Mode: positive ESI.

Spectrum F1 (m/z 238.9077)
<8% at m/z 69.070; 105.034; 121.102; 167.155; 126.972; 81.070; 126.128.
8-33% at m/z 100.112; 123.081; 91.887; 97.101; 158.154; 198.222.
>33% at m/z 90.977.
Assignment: No formula scored well. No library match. RT 327 s.

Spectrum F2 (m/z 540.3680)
<8% at m/z 303.197; 472.333; 105.110; 185.078; 221.117 [C13H17O3+]; 457.073; 322.729.
8-33% at m/z 86.097 [C5H12N+]; 200.953; 285.185 [C19H25O2+]; 64.978; 540.367 [C26H55NO8P+ precursor].
>33% at m/z 184.074 [C5H15NO4P+]; 104.107 [C5H14NO+].
Assignment: Tentatively CCCCCCCCCCCCCCCCCC(=O)OCC(COP(=O)([O-])OCC[N+](C)(C)C)OO or a related isomer (C26H54NO8P, [M+H]+). Likely class: Glycerophospholipids. A better scan would help confirm this. RT 268 s.

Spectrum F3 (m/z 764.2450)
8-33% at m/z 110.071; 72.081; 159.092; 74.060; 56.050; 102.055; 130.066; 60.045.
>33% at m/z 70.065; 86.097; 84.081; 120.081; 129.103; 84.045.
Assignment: By mass alone: 159.092 C10H11N2+, 130.066 C9H8N+, 129.103 C6H13N2O+, 120.081 C8H10N+, 110.071 C5H8N3+, 102.055 C4H8NO2+, 86.097 C5H12N+, 84.081 C5H10N+, 84.045 C4H6NO+, 74.060 C3H8NO+, 72.081 C4H10N+, 70.065 C4H8N+, 60.045 C2H6NO+, 56.050 C3H6N+. Commonly read as 159.092 (tryptophan immonium), 120.081 (phenylalanine immonium), 110.071 (histidine immonium), though other structures fit. No formula scored well. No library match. RT 257 s.

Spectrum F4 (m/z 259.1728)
8-33% at m/z 95.086 [C7H11+ (C7H16O2S lost)]; 69.070 [C5H9+ (C9H18O2S lost)]; 83.086 [C6H11+ (C8H16O2S lost)]; 207.876; 93.070 [C7H9+ (C7H18O2S lost)]; 113.060 [C6H9O2+ (C8H18S lost)]; 76.022; 91.888; 97.101 [C7H13+ (C7H14O2S lost)].
>33% at m/z 243.141 [C13H23O2S+ (CH4 lost)]; 156.175; 81.070 [C6H9+ (C8H18O2S lost)]; 87.026 [C4H7S+ (C10H20O2 lost)]; 214.162.
Assignment: Ion formula probably C14H27O2S+. RT 248 s.

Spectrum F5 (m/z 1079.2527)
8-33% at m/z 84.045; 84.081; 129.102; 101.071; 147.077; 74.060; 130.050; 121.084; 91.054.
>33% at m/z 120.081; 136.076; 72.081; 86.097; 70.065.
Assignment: By mass alone: 147.077 C5H11N2O3+, 136.076 C8H10NO+, 130.050 C5H8NO3+, 129.102 C6H13N2O+, 120.081 C8H10N+, 101.071 C4H9N2O+, 91.054 C7H7+, 86.097 C5H12N+, 84.081 C5H10N+, 84.045 C4H6NO+, 74.060 C3H8NO+, 72.081 C4H10N+, 70.065 C4H8N+. Commonly read as 136.076 (tyrosine immonium), 120.081 (phenylalanine immonium), 86.097 (leucine or isoleucine immonium), though other structures fit. No formula scored well. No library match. RT 274 s.

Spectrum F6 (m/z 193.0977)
<8% at m/z 142.979; 58.066 [C3H8N+ (C7H5NO2 lost)]; 147.049; 170.973; 89.060; 174.891; 86.897; 153.810.
8-33% at m/z 135.044 [C8H7O2+ (C2H6N2 lost)]; 149.060 [C9H9O2+ (CH4N2 lost)]; 138.067 [C8H10O2+•]; 88.039 [C3H6NO2+ (C7H7N lost)]; 141.971.
>33% at m/z 59.050 [C3H7O+ (C7H6N2O lost)].
Assignment: Likely formula C10H12N2O2 ([M+H]+, ion C10H13N2O2+). A better scan would help confirm this. RT 127 s.

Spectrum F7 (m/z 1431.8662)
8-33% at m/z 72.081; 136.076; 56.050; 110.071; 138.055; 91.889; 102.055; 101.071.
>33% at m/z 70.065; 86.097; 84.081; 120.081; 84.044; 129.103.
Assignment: By mass alone: 138.055 C7H8NO2+, 136.076 C8H10NO+, 129.103 C6H13N2O+, 120.081 C8H10N+, 110.071 C5H8N3+, 102.055 C4H8NO2+, 101.071 C4H9N2O+, 86.097 C5H12N+, 84.081 C5H10N+, 84.044 C4H6NO+, 72.081 C4H10N+, 70.065 C4H8N+, 56.050 C3H6N+. Commonly read as 136.076 (tyrosine immonium), 120.081 (phenylalanine immonium), 110.071 (histidine immonium), though other structures fit. No formula scored well. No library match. RT 233 s.

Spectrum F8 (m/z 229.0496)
<8% at m/z 109.065; 163.940; 151.112; 186.063; 123.081; 147.117; 158.068; 128.951; 212.127; 123.117; 86.096.
8-33% at m/z 157.065 [C11H9O+ (C2O3 lost)]; 185.060 [C12H9O2+ (CO2 lost)].
>33% at m/z 229.050 [C13H9O4+ precursor].
Assignment: Likely formula C13H8O4 ([M+H]+, ion C13H9O4+). RT 164 s.
Candidates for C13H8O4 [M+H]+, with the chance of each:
Urolithin, O=c1oc2cc(O)ccc2c2ccc(O)cc12: 0.34
8,9-dihydroxybenzo[c]chromen-6-one, O=c1oc2ccccc2c2cc(O)c(O)cc12: 0.03
other: 0.63

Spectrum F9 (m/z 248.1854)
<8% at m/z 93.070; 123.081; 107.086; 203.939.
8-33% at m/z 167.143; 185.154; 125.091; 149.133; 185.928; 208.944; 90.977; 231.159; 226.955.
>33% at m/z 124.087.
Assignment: Likely formula C12H22O4 ([M+NH4]+, ion C12H26NO4+). RT 235 s.

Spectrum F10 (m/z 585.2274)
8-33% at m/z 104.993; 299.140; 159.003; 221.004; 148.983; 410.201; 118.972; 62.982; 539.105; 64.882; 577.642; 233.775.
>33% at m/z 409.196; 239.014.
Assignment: Mass differences fit C6H8O6 to 409.196. No formula scored well. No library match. RT 244 s.

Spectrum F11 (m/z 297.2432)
8-33% at m/z 121.101 [C9H13+ (C9H20O3 lost)]; 80.948; 90.977; 107.086 [C8H11+ (C10H22O3 lost)]; 71.049 [C4H7O+]; 261.221 [C18H29O+ (2 H2O lost)]; 67.055 [C5H7+]; 83.086 [C6H11+]; 149.133 [C11H17+ (C7H16O3 lost)].
>33% at m/z 184.889; 279.232 [C18H31O2+ (H2O lost)]; 81.070 [C6H9+]; 95.086 [C7H11+]; 109.101 [C8H13+ (C10H20O3 lost)].
Assignment: The ion is C18H33O3+. RT 287 s.

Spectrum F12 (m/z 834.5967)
<8% at m/z 57.070 [C4H9+]; 81.070 [C6H9+]; 67.055 [C5H7+]; 93.070 [C7H9+]; 71.086 [C5H11+].
8-33% at m/z 95.086 [C7H11+].
>33% at m/z 146.982 [C2H5NaO4P+]; 86.097 [C5H12N+]; 184.074.
Assignment: Likely formula C46H86NO8P ([M+Na]+, ion C46H86NNaO8P+). Likely class: Glycerophospholipids. A better scan would help confirm this. RT 387 s.

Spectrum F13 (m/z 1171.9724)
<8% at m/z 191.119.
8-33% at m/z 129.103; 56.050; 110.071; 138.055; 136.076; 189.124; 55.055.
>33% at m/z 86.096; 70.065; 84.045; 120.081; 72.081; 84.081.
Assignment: By mass alone: 138.055 C7H8NO2+, 136.076 C8H10NO+, 129.103 C6H13N2O+, 120.081 C8H10N+, 110.071 C5H8N3+, 86.096 C5H12N+, 84.081 C5H10N+, 84.045 C4H6NO+, 72.081 C4H10N+, 70.065 C4H8N+, 56.050 C3H6N+, 55.055 C4H7+. Commonly read as 120.081 (phenylalanine immonium), 110.071 (histidine immonium), 86.096 (leucine or isoleucine immonium), though other structures fit. No formula scored well. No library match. RT 238 s.

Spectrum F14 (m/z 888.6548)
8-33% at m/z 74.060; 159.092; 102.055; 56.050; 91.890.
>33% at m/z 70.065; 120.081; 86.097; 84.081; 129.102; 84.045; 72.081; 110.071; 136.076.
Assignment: By mass alone: 159.092 C10H11N2+, 136.076 C8H10NO+, 129.102 C6H13N2O+, 120.081 C8H10N+, 110.071 C5H8N3+, 102.055 C4H8NO2+, 86.097 C5H12N+, 84.081 C5H10N+, 84.045 C4H6NO+, 74.060 C3H8NO+, 72.081 C4H10N+, 70.065 C4H8N+, 56.050 C3H6N+. Commonly read as 159.092 (tryptophan immonium), 136.076 (tyrosine immonium), 120.081 (phenylalanine immonium), though other structures fit. No formula scored well. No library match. RT 259 s.

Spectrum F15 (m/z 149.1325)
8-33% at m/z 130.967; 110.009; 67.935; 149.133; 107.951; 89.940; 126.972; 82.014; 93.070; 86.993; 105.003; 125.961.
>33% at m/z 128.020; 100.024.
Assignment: The ion is C11H17+. A better scan would help confirm this. Much of the strong signal is not assigned to this ion. RT 235 s.

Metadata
Species: Homo sapiens
Instrument: Q Exactive
Study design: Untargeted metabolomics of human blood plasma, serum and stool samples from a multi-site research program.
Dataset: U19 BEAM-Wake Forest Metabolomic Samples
Tags: Serum, Plasma, Fecal
